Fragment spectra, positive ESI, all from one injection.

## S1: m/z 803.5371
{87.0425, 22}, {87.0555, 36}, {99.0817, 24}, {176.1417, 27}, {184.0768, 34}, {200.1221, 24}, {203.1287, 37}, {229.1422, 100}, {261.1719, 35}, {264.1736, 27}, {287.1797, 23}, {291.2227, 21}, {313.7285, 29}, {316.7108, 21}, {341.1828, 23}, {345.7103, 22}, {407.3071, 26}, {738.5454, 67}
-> By mass alone: 99.0817 C6H11O+, 87.0555 C3H7N2O+. Eluted at 10.7 min.

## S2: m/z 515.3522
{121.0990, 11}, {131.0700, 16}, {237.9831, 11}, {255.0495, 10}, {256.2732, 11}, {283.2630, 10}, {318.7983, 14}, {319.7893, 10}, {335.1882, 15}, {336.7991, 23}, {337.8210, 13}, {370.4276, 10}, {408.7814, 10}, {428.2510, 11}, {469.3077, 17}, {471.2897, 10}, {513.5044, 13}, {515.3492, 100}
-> Mass differences fit C2H6O to 469.3077. Eluted at 11.2 min.

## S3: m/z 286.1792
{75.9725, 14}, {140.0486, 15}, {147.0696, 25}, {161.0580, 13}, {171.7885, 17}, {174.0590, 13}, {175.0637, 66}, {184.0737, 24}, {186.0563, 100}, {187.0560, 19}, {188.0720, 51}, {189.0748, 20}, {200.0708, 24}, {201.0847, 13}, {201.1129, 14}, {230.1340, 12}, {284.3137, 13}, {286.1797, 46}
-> Ion formula C18H24NO2+; adduct and structure open. A better scan would help confirm this. Eluted at 12.6 min.

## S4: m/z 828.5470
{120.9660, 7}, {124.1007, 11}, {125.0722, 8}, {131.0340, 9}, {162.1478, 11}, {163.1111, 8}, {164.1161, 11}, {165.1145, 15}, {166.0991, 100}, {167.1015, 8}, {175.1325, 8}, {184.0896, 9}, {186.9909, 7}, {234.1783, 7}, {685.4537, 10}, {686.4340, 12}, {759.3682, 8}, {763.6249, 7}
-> By mass alone: 162.1478 C8H20NO2+, 125.0722 C6H9N2O+. Eluted at 12.9 min.

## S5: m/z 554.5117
{93.0726, 10}, {95.0855, 10} C7H11+, {193.1175, 9}, {239.8788, 9}, {240.2330, 19} C15H30NO+, {252.2698, 54} C17H34N+, {253.2730, 30}, {264.2354, 13}, {264.2676, 100} C18H34N+, {265.2820, 9}, {266.2721, 12}, {267.1678, 10}, {282.2752, 20}, {283.2805, 9}, {293.2551, 9}, {506.5002, 11}, {509.3973, 10}, {552.6313, 15}
-> Probably Cer 34:1;O3, C34H67NO4, as [M+H]+. Eluted at 11.9 min.

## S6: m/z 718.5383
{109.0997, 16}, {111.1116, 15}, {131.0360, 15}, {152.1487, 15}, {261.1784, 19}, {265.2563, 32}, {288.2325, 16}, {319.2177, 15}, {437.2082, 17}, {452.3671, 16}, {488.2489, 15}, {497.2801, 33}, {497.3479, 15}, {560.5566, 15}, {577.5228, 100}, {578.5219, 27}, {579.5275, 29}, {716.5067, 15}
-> Ion formula C39H77NO8P+; adduct and structure open. Eluted at 11.9 min.

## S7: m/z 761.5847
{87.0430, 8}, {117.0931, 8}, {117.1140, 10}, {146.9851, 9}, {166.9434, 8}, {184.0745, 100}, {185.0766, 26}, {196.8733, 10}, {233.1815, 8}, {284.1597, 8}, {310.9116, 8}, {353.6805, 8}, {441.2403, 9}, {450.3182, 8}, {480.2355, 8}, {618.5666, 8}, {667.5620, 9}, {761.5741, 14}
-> Best ion formula, uncertain: C42H83NO8P+. The selected precursor is its M+1 isotope peak. Eluted at 10.5 min.

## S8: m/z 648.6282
{95.0858, 12} C7H11+, {162.0844, 7}, {252.2686, 10} C17H34N+, {253.2725, 10}, {255.1583, 8}, {262.2690, 7}, {264.2691, 100} C18H34N+, {265.2733, 17}, {282.2837, 27}, {283.2839, 10}, {292.3004, 8} C20H38N+, {300.2827, 6}, {311.3297, 6} C21H43O+, {475.2784, 7}, {515.3520, 7}, {630.6159, 13} C42H80NO2+ (loss of H2O), {646.4247, 8}, {646.6401, 8}
-> Probably Cer 42:2;O2, C42H81NO3, as [M+H]+. Eluted at 12.7 min.

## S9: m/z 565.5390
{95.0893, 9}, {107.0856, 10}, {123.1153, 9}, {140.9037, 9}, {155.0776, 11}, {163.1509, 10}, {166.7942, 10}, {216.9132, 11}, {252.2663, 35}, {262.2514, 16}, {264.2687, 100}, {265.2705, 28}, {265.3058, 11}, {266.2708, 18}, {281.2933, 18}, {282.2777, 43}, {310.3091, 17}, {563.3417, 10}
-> Best ion formula, uncertain: C36H70NO3+. The selected precursor is its M+1 isotope peak. Eluted at 12.7 min.

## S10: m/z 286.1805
{100.1166, 7}, {114.1324, 7}, {146.0614, 17} C9H8NO+ (loss of C9H16O), {148.0711, 15}, {153.1483, 8}, {155.0706, 10}, {158.0978, 7} C11H12N+ (loss of C7H12O2), {174.0579, 14}, {175.0623, 33}, {176.0683, 18}, {186.0553, 100} C11H8NO2+ (loss of C7H16), {187.0582, 9}, {188.0719, 19} C11H10NO2+ (loss of C7H14), {200.0735, 11}, {252.8611, 7}, {270.1497, 7} C17H20NO2+ (loss of CH4), {284.3378, 9}, {286.1792, 23} precursor
-> Likely formula C18H23NO2 ([M+H]+, ion C18H24NO2+). Eluted at 13.1 min.
Structure candidates for C18H23NO2 [M+H]+, most likely first: 0.20 1-hydroxy-2-(non-1-en-1-yl)quinolin-4-one, CCCCCCCC=Cc1cc(=O)c2ccccc2n1O; 0.05 1-hydroxy-2-[(E)-non-2-enyl]quinolin-4-one, CCCCCCC=CCc1cc(=O)c2ccccc2n1O; 0.04 3-(3-cyclohexylpropyl)-4-hydroxy-1H-quinolin-2-one, O=c1[nH]c2ccccc2c(O)c1CCCC1CCCCC1; 0.71 none of these

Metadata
Organism listed for the study: Homo sapiens
Mass spectrometer: maXis
Preparation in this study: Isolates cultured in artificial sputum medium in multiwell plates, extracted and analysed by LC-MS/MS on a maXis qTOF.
Material: culture
Medium: artificial sputum medium
Title: CF Strains ASM Media
Accession: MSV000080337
